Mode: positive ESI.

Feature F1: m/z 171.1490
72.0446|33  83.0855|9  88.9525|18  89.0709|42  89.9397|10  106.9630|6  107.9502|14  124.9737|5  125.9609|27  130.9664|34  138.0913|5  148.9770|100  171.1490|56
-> Tentative composition C9H19N2O+. Some main peaks are unassigned, so the spectrum may be mixed. Retention time: 127 s.

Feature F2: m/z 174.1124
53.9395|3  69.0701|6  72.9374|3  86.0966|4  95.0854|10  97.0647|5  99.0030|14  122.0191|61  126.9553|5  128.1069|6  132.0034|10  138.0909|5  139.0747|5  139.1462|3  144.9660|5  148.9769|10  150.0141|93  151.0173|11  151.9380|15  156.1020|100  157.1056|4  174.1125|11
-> Ion C8H16NO3+, likely [M+H]+ of C8H15NO3; structure open. Some main peaks are unassigned, so the spectrum may be mixed. Retention time: 127 s.

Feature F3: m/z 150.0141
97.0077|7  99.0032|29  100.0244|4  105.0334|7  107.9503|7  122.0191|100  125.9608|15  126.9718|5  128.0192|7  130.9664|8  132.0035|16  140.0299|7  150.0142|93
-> Neutral losses: H2O to 132.0035, CO to 122.0191. Retention time: 128 s.

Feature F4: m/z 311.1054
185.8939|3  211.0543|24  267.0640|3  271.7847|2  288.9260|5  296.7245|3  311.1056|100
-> Tentative formulas, best first: C22H15O2+ 0.09. Retention time: 128 s.

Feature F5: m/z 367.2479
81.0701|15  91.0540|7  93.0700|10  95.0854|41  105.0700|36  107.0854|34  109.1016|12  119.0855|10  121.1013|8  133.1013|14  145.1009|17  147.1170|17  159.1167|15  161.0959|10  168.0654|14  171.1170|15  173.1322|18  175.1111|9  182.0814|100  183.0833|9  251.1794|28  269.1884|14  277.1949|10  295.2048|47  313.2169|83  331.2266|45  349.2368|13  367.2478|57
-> Tentative composition C21H35O5+. Estimated probability 0.76. Retention time: 128 s.
Peak formulas, by exact mass: 367.2478 C21H35O5+ (precursor); 349.2368 C21H33O4+ loss of H2O; 331.2266 C21H31O3+ loss of 2 H2O; 313.2169 C21H29O2+ loss of 3 H2O; 295.2048 C21H27O+ loss of H8O4; 277.1949 C21H25+ loss of H10O5; 251.1794 C19H23+; 175.1111 C12H15O+; 173.1322 C13H17+; 171.1170 C13H15+; 161.0959 C11H13O+; 159.1167 C12H15+; 147.1170 C11H15+; 145.1009 C11H13+; 133.1013 C10H13+; 121.1013 C9H13+; 119.0855 C9H11+; 109.1016 C8H13+; 107.0854 C8H11+; 105.0700 C8H9+; 95.0854 C7H11+; 93.0700 C7H9+; 91.0540 C7H7+; 81.0701 C6H9+
Possible structures for C21H34O5 [M+H]+ (probability): Cortolone, CC12CCC(O)CC1CCC1C2C(=O)CC2(C)C1CCC2(O)C(O)CO, p=15%; not listed, p=85%

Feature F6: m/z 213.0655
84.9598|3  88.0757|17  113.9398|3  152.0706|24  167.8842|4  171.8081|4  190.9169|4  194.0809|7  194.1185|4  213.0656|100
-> Low-mass fragments fit 88.0757 C4H10NO+. Retention time: 129 s.

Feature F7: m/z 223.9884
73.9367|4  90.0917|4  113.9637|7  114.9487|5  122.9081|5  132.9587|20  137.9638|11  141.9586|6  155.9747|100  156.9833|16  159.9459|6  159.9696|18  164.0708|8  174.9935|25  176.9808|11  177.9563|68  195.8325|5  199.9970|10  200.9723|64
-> Reads as inorganic or metal-containing ion. Estimated probability 0.80. Retention time: 129 s.

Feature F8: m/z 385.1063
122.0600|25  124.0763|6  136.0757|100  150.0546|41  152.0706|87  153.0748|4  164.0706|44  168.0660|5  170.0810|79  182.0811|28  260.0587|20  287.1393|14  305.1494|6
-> Tentative formulas, best first: C16H21N2O7S+ 0.84. Top candidate: [M+H]+ of C16H20N2O7S. Under C16H21N2O7S+: fragments: 305.1494 C16H21N2O4+, 287.1393 C16H19N2O3+, 260.0587 C10H14NO5S+, 182.0811 C9H12NO3+, 170.0810 C8H12NO3+, 168.0660 C8H10NO3+, 164.0706 C9H10NO2+, 152.0706 C8H10NO2+, 150.0546 C8H8NO2+, 136.0757 C8H10NO+, 124.0763 C7H10NO+, 122.0600 C7H8NO+. Retention time: 130 s.

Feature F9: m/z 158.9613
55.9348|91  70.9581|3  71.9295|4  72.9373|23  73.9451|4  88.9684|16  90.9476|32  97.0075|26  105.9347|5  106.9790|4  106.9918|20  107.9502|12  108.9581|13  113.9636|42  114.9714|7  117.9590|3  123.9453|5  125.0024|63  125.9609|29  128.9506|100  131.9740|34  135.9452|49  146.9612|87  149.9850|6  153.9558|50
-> Reads as inorganic or metal-containing ion. Estimated probability 0.80. Retention time: 130 s.

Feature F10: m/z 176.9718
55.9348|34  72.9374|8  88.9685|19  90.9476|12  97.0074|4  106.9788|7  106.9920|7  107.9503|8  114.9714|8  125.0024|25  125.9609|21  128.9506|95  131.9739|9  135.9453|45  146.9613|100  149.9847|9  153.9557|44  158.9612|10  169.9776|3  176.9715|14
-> Reads as inorganic or metal-containing ion. Estimated probability 0.80. Retention time: 130 s.

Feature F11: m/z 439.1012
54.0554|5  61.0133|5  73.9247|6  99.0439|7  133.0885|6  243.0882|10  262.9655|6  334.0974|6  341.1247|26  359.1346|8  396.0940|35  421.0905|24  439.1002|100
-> Ion C17H20N4O8P+, likely [M+H]+ of C17H19N4O8P; structure open. Estimated probability 0.82. Retention time: 131 s.
Peak formulas, by exact mass: 439.1002 C17H20N4O8P+ (precursor); 421.0905 C17H18N4O7P+ loss of H2O; 396.0940 C16H19N3O7P+ loss of HNCO; 359.1346 C17H19N4O5+ loss of HPO3; 341.1247 C17H17N4O4+ loss of H3PO4; 99.0439 C5H7O2+
Possible structures for C17H19N4O8P [M+H]+ (probability): Cc1cc2nc3c(O)nc(=O)nc-3n(CC(O)C(O)C3COP(=O)(O)O3)c2cc1C, p=14%; not listed, p=86%

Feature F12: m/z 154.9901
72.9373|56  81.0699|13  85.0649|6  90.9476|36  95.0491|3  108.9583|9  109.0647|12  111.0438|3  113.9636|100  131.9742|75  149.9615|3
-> Reads as inorganic or metal-containing ion. Estimated probability 0.80. Retention time: 131 s.

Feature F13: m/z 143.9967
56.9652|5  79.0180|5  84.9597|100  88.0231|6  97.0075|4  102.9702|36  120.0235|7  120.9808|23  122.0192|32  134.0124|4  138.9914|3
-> Reads as inorganic or metal-containing ion. Estimated probability 0.80. Retention time: 133 s.

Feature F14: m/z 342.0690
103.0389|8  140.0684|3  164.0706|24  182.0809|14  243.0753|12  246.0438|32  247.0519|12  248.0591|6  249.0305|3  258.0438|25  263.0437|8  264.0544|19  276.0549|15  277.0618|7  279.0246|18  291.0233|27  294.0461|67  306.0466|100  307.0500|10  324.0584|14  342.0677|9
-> Neutral losses: H2O to 324.0584. Low-mass fragments fit 103.0389 C4H7O3+. Retention time: 133 s.

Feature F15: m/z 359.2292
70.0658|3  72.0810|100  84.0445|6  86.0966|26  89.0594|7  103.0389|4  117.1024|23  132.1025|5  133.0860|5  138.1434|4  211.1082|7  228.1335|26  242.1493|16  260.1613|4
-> [M+H]+ of C16H30N4O5; a weak lead is Val-Gln-Ile, CCC(C)C(NC(=O)C(CCC(N)=O)NC(=O)C(N)C(C)C)C(=O)O or something close to it. Estimated probability 0.50. Retention time: 134 s.
Peak formulas, by exact mass: 242.1493 C11H20N3O3+; 228.1335 C10H18N3O3+; 211.1082 C10H15N2O3+; 133.0860 C6H13O3+; 132.1025 C6H14NO2+; 117.1024 C5H13N2O+; 89.0594 C4H9O2+; 86.0966 C5H12N+; 84.0445 C4H6NO+; 72.0810 C4H10N+
Possible structures for C16H30N4O5 [M+H]+ (probability): Val-Gln-Ile, CCC(C)C(NC(=O)C(CCC(N)=O)NC(=O)C(N)C(C)C)C(=O)O, p=15%; Val-Gln-Leu, CC(C)CC(NC(=O)C(CCC(N)=O)NC(=O)C(N)C(C)C)C(=O)O, p=13%; not listed, p=72%

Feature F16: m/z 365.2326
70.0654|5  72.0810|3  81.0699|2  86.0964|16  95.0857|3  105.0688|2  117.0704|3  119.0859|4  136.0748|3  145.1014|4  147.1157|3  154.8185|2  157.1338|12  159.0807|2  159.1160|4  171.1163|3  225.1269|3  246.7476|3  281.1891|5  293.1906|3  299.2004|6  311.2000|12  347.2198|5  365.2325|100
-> Tentative formulas, best first: C22H29N4O+ 0.71. Top candidate: [M+H]+ of C22H28N4O. Under C22H29N4O+: fragments: 281.1891 C20H25O+, 225.1269 C16H17O+, 171.1163 C13H15+, 159.1160 C12H15+, 159.0807 C11H11O+, 157.1338 C8H17N2O+, 145.1014 C11H13+, 136.0748 C8H10NO+, 119.0859 C9H11+, 117.0704 C9H9+, 95.0857 C7H11+, 86.0964 C5H12N+, 81.0699 C6H9+, 72.0810 C4H10N+, 70.0654 C4H8N+. Retention time: 135 s.

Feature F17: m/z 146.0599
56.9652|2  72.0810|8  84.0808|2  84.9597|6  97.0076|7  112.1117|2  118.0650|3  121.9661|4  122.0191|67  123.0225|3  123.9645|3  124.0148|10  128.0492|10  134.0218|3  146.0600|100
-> Composition C9H8NO+; not identified further. Retention time: 136 s.

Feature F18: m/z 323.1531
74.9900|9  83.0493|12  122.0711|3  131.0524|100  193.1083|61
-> Tentative formulas, best first: C15H23N4O2S+ 0.60. Top candidate: [M+H]+ of C15H22N4O2S. Under C15H23N4O2S+: fragments: 193.1083 C9H13N4O+, 131.0524 C6H11OS+, 83.0493 C5H7O+, 74.9900 C2H3OS+. Retention time: 137 s.

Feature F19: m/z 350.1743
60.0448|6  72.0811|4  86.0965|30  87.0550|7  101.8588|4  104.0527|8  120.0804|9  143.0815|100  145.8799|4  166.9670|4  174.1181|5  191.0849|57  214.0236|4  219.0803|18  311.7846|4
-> Ion C14H28N3O5S+, likely [M+H]+ of C14H27N3O5S; structure open. Class: Carboxylic acids and derivatives. Estimated probability 0.98. Retention time: 137 s.
Peak formulas, by exact mass: 219.0803 C8H15N2O3S+; 191.0849 C7H15N2O2S+; 143.0815 C6H11N2O2+; 120.0804 C8H10N+; 104.0527 C4H10NS+; 87.0550 C3H7N2O+; 86.0965 C5H12N+; 72.0811 C4H10N+; 60.0448 C2H6NO+
Possible structures for C14H27N3O5S [M+H]+ (probability): Ser-Met-Leu, CSCCC(NC(=O)C(N)CO)C(=O)NC(CC(C)C)C(=O)O, p=20%; Ser-Met-Ile, CCC(C)C(NC(=O)C(CCSC)NC(=O)C(N)CO)C(=O)O, p=10%; not listed, p=70%

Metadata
Organism: Rattus norvegicus
MS platform: maXis
Preparation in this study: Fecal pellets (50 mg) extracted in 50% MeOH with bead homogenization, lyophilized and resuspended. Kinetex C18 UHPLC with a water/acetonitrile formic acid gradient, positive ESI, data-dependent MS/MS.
Run details: material: feces; method: C18 reverse-phase LC-MS/MS, positive polarity
Study: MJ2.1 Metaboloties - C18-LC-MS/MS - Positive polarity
